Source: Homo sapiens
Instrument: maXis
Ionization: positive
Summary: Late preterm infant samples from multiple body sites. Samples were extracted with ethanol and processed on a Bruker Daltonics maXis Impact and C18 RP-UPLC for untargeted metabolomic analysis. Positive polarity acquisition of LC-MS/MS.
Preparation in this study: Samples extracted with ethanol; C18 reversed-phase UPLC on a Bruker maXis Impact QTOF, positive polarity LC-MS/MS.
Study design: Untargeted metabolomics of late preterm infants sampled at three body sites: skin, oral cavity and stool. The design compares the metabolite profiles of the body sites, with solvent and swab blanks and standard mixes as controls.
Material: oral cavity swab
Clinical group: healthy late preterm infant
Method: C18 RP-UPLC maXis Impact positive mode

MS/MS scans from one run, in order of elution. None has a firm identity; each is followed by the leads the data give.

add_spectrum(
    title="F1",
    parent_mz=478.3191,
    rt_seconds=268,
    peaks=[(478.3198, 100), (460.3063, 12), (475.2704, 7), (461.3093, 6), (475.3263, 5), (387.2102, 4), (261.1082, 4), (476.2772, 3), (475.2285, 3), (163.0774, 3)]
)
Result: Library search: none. No formula scored well. Losses from the precursor: H2O to 460.3063.

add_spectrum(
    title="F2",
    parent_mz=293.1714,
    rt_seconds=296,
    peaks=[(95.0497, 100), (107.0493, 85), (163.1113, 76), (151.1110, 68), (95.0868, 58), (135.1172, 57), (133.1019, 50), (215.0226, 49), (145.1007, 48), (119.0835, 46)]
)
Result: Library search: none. Formula candidates: C12H25N2O6+ (score 0.18, explains 86%); C17H25O4+ (score 0.11, explains 86%). By mass alone: 95.0868 C7H11+.

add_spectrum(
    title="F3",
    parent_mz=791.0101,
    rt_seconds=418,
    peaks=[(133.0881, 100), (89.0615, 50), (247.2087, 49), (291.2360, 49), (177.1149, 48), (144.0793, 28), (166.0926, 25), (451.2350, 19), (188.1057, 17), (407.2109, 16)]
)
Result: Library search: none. No formula scored well. By mass alone: 89.0615 C4H9O2+.

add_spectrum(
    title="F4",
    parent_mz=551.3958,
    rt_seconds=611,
    peaks=[(215.0166, 100), (327.1432, 94, "C14H24NaO7+"), (439.2724, 68), (551.3920, 29, "precursor"), (440.2711, 14), (262.2561, 12), (328.1472, 11), (298.3453, 10), (216.0208, 10), (549.4905, 9)]
)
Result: C30H56NaO7+; most likely C30H56O7 as [M+Na]+. No structure assigned. (p = 0.83).
Possible structures for C30H56O7 [M+Na]+ (probability): tris(2-ethylhexyl) 2-hydroxypropane-1,2,3-tricarboxylate, CCCCC(CC)COC(=O)CC(O)(CC(=O)OCC(CC)CCCC)C(=O)OCC(CC)CCCC: 0.10; trioctan-3-yl 2-hydroxypropane-1,2,3-tricarboxylate, CCCCCC(CC)OC(=O)CC(O)(CC(=O)OC(CC)CCCCC)C(=O)OC(CC)CCCCC: 0.07; CC(C)(C)CC(C)(C)OC(=O)CC(O)(CC(=O)OC(C)(C)CC(C)(C)C)C(=O)OC(C)(C)CC(C)(C)C: 0.06; trioctan-4-yl 2-hydroxypropane-1,2,3-tricarboxylate, CCCCC(CCC)OC(=O)CC(O)(CC(=O)OC(CCC)CCCC)C(=O)OC(CCC)CCCC: 0.05; trioctan-2-yl 2-hydroxypropane-1,2,3-tricarboxylate, CCCCCCC(C)OC(=O)CC(O)(CC(=O)OC(C)CCCCCC)C(=O)OC(C)CCCCCC: 0.04; other: 0.68

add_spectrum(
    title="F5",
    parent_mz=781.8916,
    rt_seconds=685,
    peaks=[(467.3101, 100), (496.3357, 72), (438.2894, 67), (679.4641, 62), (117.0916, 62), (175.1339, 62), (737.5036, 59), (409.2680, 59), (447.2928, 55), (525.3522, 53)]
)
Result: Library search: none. No formula scored well.
